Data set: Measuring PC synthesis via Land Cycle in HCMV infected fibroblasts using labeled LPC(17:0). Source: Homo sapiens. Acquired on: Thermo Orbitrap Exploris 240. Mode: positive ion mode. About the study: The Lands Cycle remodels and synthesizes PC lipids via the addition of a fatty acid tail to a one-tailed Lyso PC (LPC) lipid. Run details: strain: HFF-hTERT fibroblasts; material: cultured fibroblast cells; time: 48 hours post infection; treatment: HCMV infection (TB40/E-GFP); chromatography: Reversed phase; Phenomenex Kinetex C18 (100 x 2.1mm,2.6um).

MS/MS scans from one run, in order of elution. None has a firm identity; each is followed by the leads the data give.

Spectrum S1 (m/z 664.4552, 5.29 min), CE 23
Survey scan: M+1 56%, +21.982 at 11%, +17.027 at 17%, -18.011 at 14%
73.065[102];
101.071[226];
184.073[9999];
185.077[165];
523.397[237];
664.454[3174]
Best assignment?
Likely formula C34H66NO9P ([M+H]+, ion C34H67NO9P+). Likely class: Glycerophospholipids. This scan alone may not settle the call. (p = 0.71).
Fragment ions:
- m/z 664.454 precursor
- m/z 184.073 C5H15NO4P+

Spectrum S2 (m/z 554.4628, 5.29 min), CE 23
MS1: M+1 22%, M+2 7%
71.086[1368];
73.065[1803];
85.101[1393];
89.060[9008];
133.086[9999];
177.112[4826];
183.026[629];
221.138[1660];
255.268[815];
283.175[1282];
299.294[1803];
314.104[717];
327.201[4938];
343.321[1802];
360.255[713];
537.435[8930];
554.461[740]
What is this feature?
[M+NH4]+ of C29H60O8; a weak lead is CCCCCCCCCCCCCCCOCCOCCOCCOCCOCCOCCOCCO or something close to it. Likely class: Organooxygen compounds. (p = 0.62).
Fragment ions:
- m/z 554.461 precursor
- m/z 537.435 C29H61O8+ (loss of NH3)
- m/z 327.201 C14H31O8+
- m/z 299.294 C19H39O2+
- m/z 283.175 C12H27O7+
- m/z 255.268 C17H35O+
- m/z 85.101 C6H13+
- m/z 73.065 C4H9O+
- m/z 71.086 C5H11+
Candidates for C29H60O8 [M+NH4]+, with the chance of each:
- CCCCCCCCCCCCCCCOCCOCCOCCOCCOCCOCCOCCO 0.62
- not listed 0.38

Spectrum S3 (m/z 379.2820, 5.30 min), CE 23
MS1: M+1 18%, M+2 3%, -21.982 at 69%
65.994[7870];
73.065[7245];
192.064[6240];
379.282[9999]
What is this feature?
Likely the lipid MG 18:1 (C21H40O4, [M+Na]+). Another ion of the same compound would help confirm this. (p = 0.76).
Fragment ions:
- m/z 379.282 precursor
- m/z 73.065 C4H9O+
